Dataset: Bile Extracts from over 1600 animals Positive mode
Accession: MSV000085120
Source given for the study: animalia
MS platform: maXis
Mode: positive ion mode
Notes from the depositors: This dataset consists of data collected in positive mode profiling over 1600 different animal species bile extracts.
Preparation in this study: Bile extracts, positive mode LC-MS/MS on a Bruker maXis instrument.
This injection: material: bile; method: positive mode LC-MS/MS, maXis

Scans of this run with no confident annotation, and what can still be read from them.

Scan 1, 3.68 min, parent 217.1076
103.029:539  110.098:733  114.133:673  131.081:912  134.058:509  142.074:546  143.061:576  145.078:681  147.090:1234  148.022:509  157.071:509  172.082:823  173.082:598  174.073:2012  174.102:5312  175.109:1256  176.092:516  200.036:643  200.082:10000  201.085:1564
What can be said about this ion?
Ion C11H13N4O+, likely [M+H]+ of C11H12N4O; structure open.
Assigned peaks: 143.061 C9H7N2+; 147.090 C9H11N2+; 173.082 C9H9N4+; 174.102 C10H12N3+; 200.082 C11H10N3O+

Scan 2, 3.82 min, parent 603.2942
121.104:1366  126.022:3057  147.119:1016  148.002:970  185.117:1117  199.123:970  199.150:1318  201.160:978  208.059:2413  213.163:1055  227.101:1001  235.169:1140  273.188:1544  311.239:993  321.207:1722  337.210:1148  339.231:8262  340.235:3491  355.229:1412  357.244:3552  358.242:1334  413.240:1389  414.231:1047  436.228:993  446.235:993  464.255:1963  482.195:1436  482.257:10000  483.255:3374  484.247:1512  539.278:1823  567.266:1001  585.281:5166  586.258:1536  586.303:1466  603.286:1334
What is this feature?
Losses from the precursor: H2O to 585.281, CH2O2 + H2O to 539.278. No formula scored well. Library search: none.

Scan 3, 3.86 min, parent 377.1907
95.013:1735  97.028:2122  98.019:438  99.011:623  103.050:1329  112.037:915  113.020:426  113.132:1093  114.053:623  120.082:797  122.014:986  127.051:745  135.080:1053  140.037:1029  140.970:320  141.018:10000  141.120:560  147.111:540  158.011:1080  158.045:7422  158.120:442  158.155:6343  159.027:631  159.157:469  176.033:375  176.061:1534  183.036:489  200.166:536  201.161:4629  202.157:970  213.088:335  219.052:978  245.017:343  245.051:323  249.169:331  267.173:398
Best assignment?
Losses from the precursor: C6H8O6 to 201.161. Small ions: 113.132 C8H17+. No formula scored well. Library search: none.

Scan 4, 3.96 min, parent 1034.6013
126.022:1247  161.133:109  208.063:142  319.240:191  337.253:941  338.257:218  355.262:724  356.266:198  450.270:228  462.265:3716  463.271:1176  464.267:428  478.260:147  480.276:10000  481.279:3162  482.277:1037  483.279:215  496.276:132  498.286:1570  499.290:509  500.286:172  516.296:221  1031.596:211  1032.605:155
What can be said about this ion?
Ion C46H92N5O16S2+, likely [2M+NH4]+ of C23H44N2O8S; structure open. Another ion of the same compound would help confirm this.
Assigned peaks: 126.022 C2H8NO3S+

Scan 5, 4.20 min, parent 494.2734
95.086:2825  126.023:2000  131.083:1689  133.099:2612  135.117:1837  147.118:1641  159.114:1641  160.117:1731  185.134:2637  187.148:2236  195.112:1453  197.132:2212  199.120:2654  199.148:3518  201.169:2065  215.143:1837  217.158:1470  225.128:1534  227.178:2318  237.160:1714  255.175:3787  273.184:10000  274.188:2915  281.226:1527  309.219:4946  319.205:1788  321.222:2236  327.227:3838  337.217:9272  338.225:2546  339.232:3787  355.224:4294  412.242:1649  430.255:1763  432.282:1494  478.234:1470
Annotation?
Best ion formula, uncertain: C26H40NO8+.
Assigned peaks: 95.086 C7H11+; 133.099 C10H13+; 135.117 C10H15+; 147.118 C11H15+; 185.134 C14H17+; 187.148 C14H19+; 197.132 C15H17+; 199.148 C15H19+; 215.143 C15H19O+; 217.158 C15H21O+; 225.128 C16H17O+; 227.178 C17H23+; 255.175 C18H23O+; 273.184 C18H25O2+; 281.226 C21H29+; 309.219 C22H29O+; 319.205 C23H27O+; 321.222 C23H29O+; 337.217 C23H29O2+; 339.232 C23H31O2+; 355.224 C23H31O3+

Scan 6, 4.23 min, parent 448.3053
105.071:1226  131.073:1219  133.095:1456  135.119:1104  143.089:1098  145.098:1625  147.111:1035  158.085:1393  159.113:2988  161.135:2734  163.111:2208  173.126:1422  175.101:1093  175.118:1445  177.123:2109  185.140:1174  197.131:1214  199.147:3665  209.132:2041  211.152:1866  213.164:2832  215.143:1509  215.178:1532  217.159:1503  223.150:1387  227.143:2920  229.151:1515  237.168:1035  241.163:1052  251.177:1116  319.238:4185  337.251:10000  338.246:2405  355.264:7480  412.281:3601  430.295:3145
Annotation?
[M+H]+ of C26H41NO5; a weak lead is 7-oxo-glycolithocholate, CC(CCC(=O)NCC(=O)O)C1CCC2C3C(=O)CC4CC(O)CCC4(C)C3CCC12C or something close to it. Likely class: Steroids and steroid derivatives.
Assigned peaks: 105.071 C8H9+; 163.111 C11H15O+; 197.131 C15H17+; 199.147 C15H19+; 209.132 C16H17+; 213.164 C16H21+; 215.143 C15H19O+; 215.178 C16H23+; 217.159 C15H21O+; 223.150 C17H19+; 227.143 C16H19O+; 237.168 C11H25O5+; 319.238 C24H31+; 337.251 C24H33O+; 338.246 C23H32NO+; 355.264 C24H35O2+; 412.281 C26H38NO3+; 430.295 C26H40NO4+
Structure candidates, most likely first: 7-oxo-glycolithocholate, CC(CCC(=O)NCC(=O)O)C1CCC2C3C(=O)CC4CC(O)CCC4(C)C3CCC12C as [M+H]+: 18%; glycohyocholic acid, CC(CCC(=O)NCC(=O)O)C1CCC2C3C(O)C(O)C4CC(O)CCC4(C)C3CCC12C as [M+H-H2O]+: 12%; none of these: 70%

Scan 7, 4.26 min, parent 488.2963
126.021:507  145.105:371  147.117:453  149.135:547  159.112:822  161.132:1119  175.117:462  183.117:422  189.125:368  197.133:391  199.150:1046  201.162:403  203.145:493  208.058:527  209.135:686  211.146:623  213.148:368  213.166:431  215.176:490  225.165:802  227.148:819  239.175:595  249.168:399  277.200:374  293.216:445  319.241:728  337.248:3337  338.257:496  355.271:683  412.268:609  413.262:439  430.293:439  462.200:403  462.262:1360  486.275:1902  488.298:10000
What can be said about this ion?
[M+Na]+ of C26H43NO6; a weak lead is glycocholic acid, CC(CCC(=O)NCC(=O)O)C1CCC2C3C(O)CC4CC(O)CCC4(C)C3CC(O)C12C or something close to it. Likely class: Steroids and steroid derivatives. Another ion of the same compound would help confirm this.
Assigned peaks: 147.117 C11H15+; 161.132 C12H17+; 183.117 C14H15+; 197.133 C15H17+; 203.145 C14H19O+; 209.135 C9H21O5+; 225.165 C17H21+; 249.168 C12H25O5+; 277.200 C14H29O5+; 413.262 C24H38NaO4+; 488.298 precursor

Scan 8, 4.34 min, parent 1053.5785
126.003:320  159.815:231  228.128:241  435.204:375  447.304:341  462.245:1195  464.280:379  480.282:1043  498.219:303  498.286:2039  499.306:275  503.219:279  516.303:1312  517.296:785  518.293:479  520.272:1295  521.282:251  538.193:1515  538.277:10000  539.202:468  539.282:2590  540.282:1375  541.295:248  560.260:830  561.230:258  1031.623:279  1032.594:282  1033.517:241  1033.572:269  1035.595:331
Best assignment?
Ion formula C52H90N2NaO14S2+; adduct and structure open. Some main peaks are unassigned, so the spectrum may be mixed.

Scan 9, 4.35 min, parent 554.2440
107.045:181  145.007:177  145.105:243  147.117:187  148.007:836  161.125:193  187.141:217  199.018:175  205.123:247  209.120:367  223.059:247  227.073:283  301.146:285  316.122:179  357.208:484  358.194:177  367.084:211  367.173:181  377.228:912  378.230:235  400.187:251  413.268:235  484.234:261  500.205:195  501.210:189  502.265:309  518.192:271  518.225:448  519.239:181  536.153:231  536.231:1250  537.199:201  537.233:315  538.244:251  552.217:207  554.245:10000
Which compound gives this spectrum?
Losses from the precursor: H2O to 536.231, 2 H2O to 518.225. Tentative formulas, best first: C27H40NO9S+ (91% of fragment height). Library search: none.

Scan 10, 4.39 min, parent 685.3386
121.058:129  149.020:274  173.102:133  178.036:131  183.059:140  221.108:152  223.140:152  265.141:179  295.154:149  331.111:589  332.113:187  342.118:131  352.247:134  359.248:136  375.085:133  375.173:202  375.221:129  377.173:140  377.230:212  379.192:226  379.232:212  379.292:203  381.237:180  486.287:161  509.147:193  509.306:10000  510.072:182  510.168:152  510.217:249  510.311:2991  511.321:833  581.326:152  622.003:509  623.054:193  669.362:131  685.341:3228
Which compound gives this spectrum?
Best ion formula, uncertain: C32H54NaO14+.
Assigned peaks: 509.306 C26H46NaO8+; 685.341 precursor

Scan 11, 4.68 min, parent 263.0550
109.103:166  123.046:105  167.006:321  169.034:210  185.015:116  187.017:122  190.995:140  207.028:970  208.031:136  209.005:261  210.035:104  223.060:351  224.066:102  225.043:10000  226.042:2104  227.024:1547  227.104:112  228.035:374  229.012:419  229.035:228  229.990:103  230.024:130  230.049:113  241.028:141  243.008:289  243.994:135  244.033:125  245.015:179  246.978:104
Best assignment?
Reads as siloxane background ion.

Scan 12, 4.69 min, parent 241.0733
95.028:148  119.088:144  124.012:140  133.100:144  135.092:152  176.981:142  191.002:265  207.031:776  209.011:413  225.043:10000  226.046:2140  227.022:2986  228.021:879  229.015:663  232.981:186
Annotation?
Reads as siloxane background ion.

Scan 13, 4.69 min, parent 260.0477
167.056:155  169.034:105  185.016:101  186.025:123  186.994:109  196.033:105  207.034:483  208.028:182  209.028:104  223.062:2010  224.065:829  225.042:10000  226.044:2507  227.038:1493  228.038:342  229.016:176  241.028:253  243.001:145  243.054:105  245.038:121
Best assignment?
Reads as siloxane background ion.

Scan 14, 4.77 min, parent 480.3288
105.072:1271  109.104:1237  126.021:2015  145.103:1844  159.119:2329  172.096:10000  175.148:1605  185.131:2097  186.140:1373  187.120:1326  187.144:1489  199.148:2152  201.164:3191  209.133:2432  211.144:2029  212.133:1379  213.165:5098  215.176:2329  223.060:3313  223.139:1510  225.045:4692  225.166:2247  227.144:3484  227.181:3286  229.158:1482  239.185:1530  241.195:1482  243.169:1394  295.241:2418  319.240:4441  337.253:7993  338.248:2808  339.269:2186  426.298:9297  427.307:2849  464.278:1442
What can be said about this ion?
[M+H]+ of C27H45NO6; probably Ala-CA, CC(NC(=O)CCC(C)C1CCC2C3C(O)CC4CC(O)CCC4(C)C3CC(O)C12C)C(=O)O or a near isomer. Likely class: Steroids and steroid derivatives.
Assigned peaks: 145.103 C11H13+; 172.096 C8H14NO3+; 175.148 C13H19+; 185.131 C14H17+; 199.148 C15H19+; 201.164 C15H21+; 209.133 C16H17+; 213.165 C16H21+; 223.060 C11H11O5+; 227.144 C16H19O+; 227.181 C17H23+; 229.158 C16H21O+; 241.195 C18H25+; 319.240 C24H31+; 337.253 C24H33O+; 339.269 C24H35O+; 426.298 C27H40NO3+; 427.307 C24H43O6+
Structure candidates for C27H45NO6 [M+H]+, most likely first: Ala-CA, CC(NC(=O)CCC(C)C1CCC2C3C(O)CC4CC(O)CCC4(C)C3CC(O)C12C)C(=O)O: 21%; CC(CCC(=O)NCCC(=O)O)C1CCC2C3C(O)CC4CC(O)CCC4(C)C3CC(O)C12C: 9%; Cholylsarcosine, CC(CCC(=O)N(C)CC(=O)O)C1CCC2C3C(O)CC4CC(O)CCC4(C)C3CC(O)C12C: 4%; none of these: 66%

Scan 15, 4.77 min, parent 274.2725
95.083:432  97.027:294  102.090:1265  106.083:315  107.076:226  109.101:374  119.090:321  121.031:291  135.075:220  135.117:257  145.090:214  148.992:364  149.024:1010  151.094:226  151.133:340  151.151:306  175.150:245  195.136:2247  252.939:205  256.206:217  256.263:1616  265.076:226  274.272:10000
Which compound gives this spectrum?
Ion formula C16H36NO2+; adduct and structure open. This scan alone may not settle the call.

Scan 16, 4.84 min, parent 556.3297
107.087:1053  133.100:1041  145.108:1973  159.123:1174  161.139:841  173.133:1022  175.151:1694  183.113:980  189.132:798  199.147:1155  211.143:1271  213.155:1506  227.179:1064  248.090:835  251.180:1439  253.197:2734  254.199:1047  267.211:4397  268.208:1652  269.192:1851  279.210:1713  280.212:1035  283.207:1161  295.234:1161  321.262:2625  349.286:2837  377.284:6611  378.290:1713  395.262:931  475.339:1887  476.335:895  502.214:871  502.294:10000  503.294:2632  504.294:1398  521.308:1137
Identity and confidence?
Ion C29H50NO7S+, likely [M+H]+ of C29H49NO7S; structure open. Likely class: Steroids and steroid derivatives.
Assigned peaks: 107.087 C8H11+; 133.100 C10H13+; 173.133 C13H17+; 175.151 C10H23S+; 189.132 C10H21OS+; 199.147 C15H19+; 227.179 C17H23+; 248.090 C13H14NO4+; 279.210 C21H27+; 280.212 C13H30NO5+; 349.286 C26H37+; 395.262 C23H39O3S+; 475.339 C29H47O5+; 502.294 C29H44NO4S+; 504.294 C25H46NO7S+
Structure candidates, most likely first: CC(C=CCC(C)C1CCC2C3C(O)CC4CC(O)CCC4(C)C3CC(O)C12C)C(=O)NCCS(=O)(=O)O as [M+H]+ (in silico): 11%; CC(CCC(O)C(C)C(=O)NCCS(=O)(=O)O)C1CCC2C3C(O)CC4CC(O)CCC4(C)C3CC(O)C12C as [M+H-H2O]+: 5%; none of these: 84%
